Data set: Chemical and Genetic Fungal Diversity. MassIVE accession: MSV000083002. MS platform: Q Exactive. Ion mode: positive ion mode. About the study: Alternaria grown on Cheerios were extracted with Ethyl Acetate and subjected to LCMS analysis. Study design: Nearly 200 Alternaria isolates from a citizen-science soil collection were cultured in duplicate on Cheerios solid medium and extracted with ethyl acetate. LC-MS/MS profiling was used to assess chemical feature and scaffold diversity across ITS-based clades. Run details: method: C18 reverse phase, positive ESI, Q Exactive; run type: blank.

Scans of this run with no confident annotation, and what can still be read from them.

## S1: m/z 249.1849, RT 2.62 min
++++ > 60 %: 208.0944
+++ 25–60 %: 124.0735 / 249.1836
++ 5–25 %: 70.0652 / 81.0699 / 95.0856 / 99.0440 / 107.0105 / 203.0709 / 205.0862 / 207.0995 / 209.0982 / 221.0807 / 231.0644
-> Fragments with one fitting formula: 99.0440 C5H7O2+, 95.0856 C7H11+, 81.0699 C6H9+, 70.0652 C4H8N+. Often a marker: 70.0652 (proline immonium); isomers are possible. Formula: undetermined. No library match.

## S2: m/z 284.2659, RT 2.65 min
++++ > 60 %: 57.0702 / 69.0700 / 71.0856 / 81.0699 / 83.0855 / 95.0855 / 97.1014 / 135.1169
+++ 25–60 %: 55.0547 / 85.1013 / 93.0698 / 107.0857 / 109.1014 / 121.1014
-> Best ion formula, uncertain: C18H35O2+. What was isolated is the M+1 isotope of that ion.

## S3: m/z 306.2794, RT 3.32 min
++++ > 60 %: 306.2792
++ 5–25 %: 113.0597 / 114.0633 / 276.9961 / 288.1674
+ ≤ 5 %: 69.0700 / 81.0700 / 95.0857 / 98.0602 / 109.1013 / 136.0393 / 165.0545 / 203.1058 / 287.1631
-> Best ion formula, uncertain: C20H36NO+.

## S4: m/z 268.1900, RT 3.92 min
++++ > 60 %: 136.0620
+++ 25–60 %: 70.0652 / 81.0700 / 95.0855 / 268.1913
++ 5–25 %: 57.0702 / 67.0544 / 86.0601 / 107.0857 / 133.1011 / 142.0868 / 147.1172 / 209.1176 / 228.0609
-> Composition C15H26NO3+; not identified further.
Peak formulas, by exact mass: 57.0702: C4H9+ | 67.0544: C5H7+ | 70.0652: C4H8N+ | 81.0700: C6H9+ | 86.0601: C4H8NO+ | 95.0855: C7H11+ | 107.0857: C8H11+ | 133.1011: C10H13+ | 142.0868: C7H12NO2+ | 147.1172: C11H15+ | 209.1176: C12H17O3+ (C3H9N lost) | 268.1913: C15H26NO3+ precursor

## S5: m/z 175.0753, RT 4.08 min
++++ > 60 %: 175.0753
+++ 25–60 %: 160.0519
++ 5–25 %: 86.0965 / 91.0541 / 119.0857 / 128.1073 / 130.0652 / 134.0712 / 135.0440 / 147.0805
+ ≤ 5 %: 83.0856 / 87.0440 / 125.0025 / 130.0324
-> Precursor loses CO to 147.0805. Fragments with one fitting formula: 134.0712 C7H8N3+, 130.0652 C9H8N+, 128.1073 C7H14NO+, 119.0857 C9H11+, 91.0541 C7H7+, 86.0965 C5H12N+. Often a marker: 130.0652 (indole methylene), 91.0541 (benzyl or tropylium), 86.0965 (leucine or isoleucine immonium); isomers are possible. Formula: undetermined. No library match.

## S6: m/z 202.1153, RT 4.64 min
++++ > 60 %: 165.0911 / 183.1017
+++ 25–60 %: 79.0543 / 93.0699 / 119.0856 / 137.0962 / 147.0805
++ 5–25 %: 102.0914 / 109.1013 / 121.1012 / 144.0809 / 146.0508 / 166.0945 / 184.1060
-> Ion C10H17O4+, likely [M+H]+ of C10H16O4; structure open. What was isolated is the M+1 isotope of that ion.

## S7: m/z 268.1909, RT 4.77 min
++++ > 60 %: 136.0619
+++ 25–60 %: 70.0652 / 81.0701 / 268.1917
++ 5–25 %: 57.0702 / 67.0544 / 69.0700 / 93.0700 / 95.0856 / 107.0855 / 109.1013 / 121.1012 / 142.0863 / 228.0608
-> Composition C15H26NO3+; not identified further.
Peak formulas, by exact mass: 57.0702: C4H9+ | 67.0544: C5H7+ | 69.0700: C5H9+ | 70.0652: C4H8N+ | 81.0701: C6H9+ | 93.0700: C7H9+ | 95.0856: C7H11+ | 107.0855: C8H11+ | 109.1013: C8H13+ | 142.0863: C7H12NO2+ | 268.1917: C15H26NO3+ precursor

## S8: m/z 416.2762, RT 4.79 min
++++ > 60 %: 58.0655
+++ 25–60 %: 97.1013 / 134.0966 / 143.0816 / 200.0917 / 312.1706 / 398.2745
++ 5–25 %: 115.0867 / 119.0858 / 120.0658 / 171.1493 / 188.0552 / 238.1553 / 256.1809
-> Fragments with one fitting formula: 171.1493 C9H19N2O+, 143.0816 C6H11N2O2+, 134.0966 C9H12N+, 120.0658 C4H10NO3+, 119.0858 C9H11+, 115.0867 C5H11N2O+, 97.1013 C7H13+, 58.0655 C3H8N+. Formula: undetermined. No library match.

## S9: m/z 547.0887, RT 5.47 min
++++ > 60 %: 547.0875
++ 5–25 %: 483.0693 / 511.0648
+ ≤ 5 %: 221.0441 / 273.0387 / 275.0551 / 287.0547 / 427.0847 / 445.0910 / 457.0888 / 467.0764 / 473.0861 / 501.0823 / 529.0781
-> Ion C28H19O12+, likely [M+H]+ of C28H18O12; structure open.
Peak formulas, by exact mass: 221.0441: C11H9O5+ | 273.0387: C14H9O6+ | 275.0551: C14H11O6+ | 287.0547: C15H11O6+ | 445.0910: C25H17O8+ | 467.0764: C27H15O8+ (CH4O4 lost) | 473.0861: C26H17O9+ (C2H2O3 lost) | 501.0823: C27H17O10+ (CH2O2 lost) | 511.0648: C28H15O10+ (2 H2O lost) | 529.0781: C28H17O11+ (H2O lost) | 547.0875: C28H19O12+ precursor

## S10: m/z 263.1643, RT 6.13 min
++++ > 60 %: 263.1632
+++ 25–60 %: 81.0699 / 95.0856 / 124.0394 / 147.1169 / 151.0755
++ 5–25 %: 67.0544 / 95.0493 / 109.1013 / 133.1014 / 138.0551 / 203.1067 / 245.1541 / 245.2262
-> Ion C16H23O3+, likely [M+H]+ of C16H22O3; structure open.
Peak formulas, by exact mass: 67.0544: C5H7+ | 81.0699: C6H9+ | 95.0493: C6H7O+ | 95.0856: C7H11+ | 109.1013: C8H13+ | 133.1014: C10H13+ | 147.1169: C11H15+ | 151.0755: C9H11O2+ | 203.1067: C13H15O2+ (C3H8O lost) | 245.1541: C16H21O2+ (H2O lost) | 263.1632: C16H23O3+ precursor

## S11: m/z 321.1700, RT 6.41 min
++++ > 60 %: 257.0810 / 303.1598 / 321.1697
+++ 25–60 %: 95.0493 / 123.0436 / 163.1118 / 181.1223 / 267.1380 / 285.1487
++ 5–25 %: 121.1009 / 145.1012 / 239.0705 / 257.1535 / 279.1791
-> Ion C18H25O5+, likely [M+H]+ of C18H24O5; structure open.
Peak formulas, by exact mass: 95.0493: C6H7O+ | 123.0436: C7H7O2+ | 145.1012: C11H13+ | 163.1118: C11H15O+ | 181.1223: C11H17O2+ | 257.1535: C17H21O2+ (CH2O2 + H2O lost) | 267.1380: C18H19O2+ (3 H2O lost) | 285.1487: C18H21O3+ (2 H2O lost) | 303.1598: C18H23O4+ (H2O lost) | 321.1697: C18H25O5+ precursor

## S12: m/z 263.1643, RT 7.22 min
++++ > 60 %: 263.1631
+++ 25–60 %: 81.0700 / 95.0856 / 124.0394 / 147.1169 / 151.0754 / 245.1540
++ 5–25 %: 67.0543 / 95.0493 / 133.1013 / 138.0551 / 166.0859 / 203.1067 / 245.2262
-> Composition C16H23O3+; not identified further.
Peak formulas, by exact mass: 67.0543: C5H7+ | 81.0700: C6H9+ | 95.0493: C6H7O+ | 95.0856: C7H11+ | 133.1013: C10H13+ | 147.1169: C11H15+ | 151.0754: C9H11O2+ | 203.1067: C13H15O2+ (C3H8O lost) | 245.1540: C16H21O2+ (H2O lost) | 263.1631: C16H23O3+ precursor
Ranked candidates for C16H24O4 [M+H-H2O]+: CC1CCCC=CC2CC(O)CC2C(O)C=CC(=O)O1 28% | not listed 72%

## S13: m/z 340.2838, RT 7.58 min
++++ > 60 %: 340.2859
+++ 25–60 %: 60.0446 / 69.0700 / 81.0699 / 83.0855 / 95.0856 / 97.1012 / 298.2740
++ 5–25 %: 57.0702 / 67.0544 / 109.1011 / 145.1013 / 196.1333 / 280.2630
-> Best ion formula, uncertain: C20H38NO3+.
Peak formulas, by exact mass: 57.0702: C4H9+ | 60.0446: C2H6NO+ | 67.0544: C5H7+ | 69.0700: C5H9+ | 81.0699: C6H9+ | 83.0855: C6H11+ | 95.0856: C7H11+ | 97.1012: C7H13+ | 109.1011: C8H13+ | 145.1013: C11H13+ | 196.1333: C11H18NO2+ | 280.2630: C18H34NO+ (C2H4O2 lost) | 298.2740: C18H36NO2+ (C2H2O lost) | 340.2859: C20H38NO3+ precursor

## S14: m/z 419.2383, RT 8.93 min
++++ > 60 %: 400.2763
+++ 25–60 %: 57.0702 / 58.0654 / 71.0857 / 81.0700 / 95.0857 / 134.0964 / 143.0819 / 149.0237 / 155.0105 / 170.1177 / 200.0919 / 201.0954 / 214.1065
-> Fragments with one fitting formula: 170.1177 C9H16NO2+, 143.0819 C6H11N2O2+, 134.0964 C9H12N+, 95.0857 C7H11+, 81.0700 C6H9+, 71.0857 C5H11+, 58.0654 C3H8N+, 57.0702 C4H9+. Formula: undetermined. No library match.

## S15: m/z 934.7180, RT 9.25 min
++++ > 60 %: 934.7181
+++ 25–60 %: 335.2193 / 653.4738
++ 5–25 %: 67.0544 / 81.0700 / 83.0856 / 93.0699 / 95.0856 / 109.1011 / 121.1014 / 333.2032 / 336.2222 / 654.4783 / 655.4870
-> Best ion formula, uncertain: C51H100NO13+.
Peak formulas, by exact mass: 67.0544: C5H7+ | 81.0700: C6H9+ | 83.0856: C6H11+ | 93.0699: C7H9+ | 95.0856: C7H11+ | 109.1011: C8H13+ | 654.4783: C33H68NO11+ | 934.7181: C51H100NO13+ precursor

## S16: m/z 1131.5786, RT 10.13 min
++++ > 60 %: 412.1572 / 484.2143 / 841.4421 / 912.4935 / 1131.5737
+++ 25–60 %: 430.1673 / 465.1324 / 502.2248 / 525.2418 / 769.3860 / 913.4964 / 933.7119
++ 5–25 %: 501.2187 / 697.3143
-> Formula: undetermined. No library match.

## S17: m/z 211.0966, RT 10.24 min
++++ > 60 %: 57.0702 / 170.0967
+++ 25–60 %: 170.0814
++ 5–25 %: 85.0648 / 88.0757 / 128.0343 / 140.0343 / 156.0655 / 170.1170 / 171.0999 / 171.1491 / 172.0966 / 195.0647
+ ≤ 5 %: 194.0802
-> Best ion formula, uncertain: C11H15O4+.

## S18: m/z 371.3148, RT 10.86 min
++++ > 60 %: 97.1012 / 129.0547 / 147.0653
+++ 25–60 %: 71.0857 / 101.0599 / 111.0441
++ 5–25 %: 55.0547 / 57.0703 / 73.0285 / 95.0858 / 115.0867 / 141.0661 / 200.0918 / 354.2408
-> Likely Di(2-ethylhexyl) adipate, CCCCC(CC)COC(=O)CCCCC(=O)OCC(CC)CCCC (C22H42O4, [M+H]+). Likely class: Fatty Acyls.
Peak formulas, by exact mass: 55.0547: C4H7+ | 57.0703: C4H9+ (piece *CCCC) | 71.0857: C5H11+ | 73.0285: C3H5O2+ | 95.0858: C7H11+ | 97.1012: C7H13+ | 101.0599: C5H9O2+ | 111.0441: C6H7O2+ | 129.0547: C6H9O3+ | 147.0653: C6H11O4+
Ranked candidates for C22H42O4 [M+H]+: Di(2-ethylhexyl) adipate, CCCCC(CC)COC(=O)CCCCC(=O)OCC(CC)CCCC 82% | not listed 18%

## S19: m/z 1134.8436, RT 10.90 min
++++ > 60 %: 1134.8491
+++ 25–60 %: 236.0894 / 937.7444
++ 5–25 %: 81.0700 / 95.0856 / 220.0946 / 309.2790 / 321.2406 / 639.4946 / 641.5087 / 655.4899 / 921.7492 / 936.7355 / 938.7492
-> Fragments with one fitting formula: 95.0856 C7H11+, 81.0700 C6H9+. Formula: undetermined. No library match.

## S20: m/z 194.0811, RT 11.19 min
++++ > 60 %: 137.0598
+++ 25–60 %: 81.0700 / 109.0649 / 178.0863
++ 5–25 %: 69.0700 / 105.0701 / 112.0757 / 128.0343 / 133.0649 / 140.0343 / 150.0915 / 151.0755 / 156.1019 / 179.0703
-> Best ion formula, uncertain: C10H12NO3+.
Peak formulas, by exact mass: 69.0700: C5H9+ | 81.0700: C6H9+ | 105.0701: C8H9+ (C2H3NO3 lost) | 109.0649: C7H9O+ (C3H3NO2 lost) | 112.0757: C6H10NO+ (C4H2O2 lost) | 128.0343: C5H6NO3+ (C5H6 lost) | 133.0649: C9H9O+ (CH3NO2 lost) | 137.0598: C8H9O2+ (C2H3NO lost) | 140.0343: C6H6NO3+ (C4H6 lost) | 150.0915: C9H12NO+ (CO2 lost) | 151.0755: C9H11O2+ (HNCO lost)
